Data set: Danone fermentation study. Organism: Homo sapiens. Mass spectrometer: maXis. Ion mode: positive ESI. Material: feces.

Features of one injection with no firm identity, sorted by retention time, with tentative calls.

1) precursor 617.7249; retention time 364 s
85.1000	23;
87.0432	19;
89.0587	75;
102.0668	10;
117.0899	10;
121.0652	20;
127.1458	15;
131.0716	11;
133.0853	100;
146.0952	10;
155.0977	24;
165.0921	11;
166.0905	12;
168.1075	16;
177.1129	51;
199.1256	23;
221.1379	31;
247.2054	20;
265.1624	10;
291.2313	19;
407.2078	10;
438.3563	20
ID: Low-mass fragments fit 121.0652 C8H9O+, 89.0587 C4H9O2+, 87.0432 C4H7O2+.

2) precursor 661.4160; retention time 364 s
80.0529	7;
85.1001	13 = C6H13+;
89.0592	45 = C4H9O2+;
102.0677	14;
117.0878	7;
121.0609	10;
133.0849	45 = C6H13O3+;
144.0761	8;
165.0905	10 = C10H13O2+;
177.1117	38 = C8H17O4+;
221.1389	19 = C10H21O5+;
243.1465	12;
247.2050	12 = C17H27O+;
254.1460	7;
265.1610	9;
291.2333	9;
365.1356	100;
366.1351	12;
377.2417	7;
407.2092	8;
451.2311	10;
659.7180	7
ID: Best ion formula, uncertain: C34H61O12+.

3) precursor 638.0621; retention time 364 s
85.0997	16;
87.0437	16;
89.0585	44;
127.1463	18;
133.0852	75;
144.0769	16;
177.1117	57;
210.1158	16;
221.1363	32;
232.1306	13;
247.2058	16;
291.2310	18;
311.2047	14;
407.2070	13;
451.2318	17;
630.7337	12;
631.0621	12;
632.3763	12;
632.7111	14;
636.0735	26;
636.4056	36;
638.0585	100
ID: Low-mass fragments fit 87.0437 C4H7O2+.
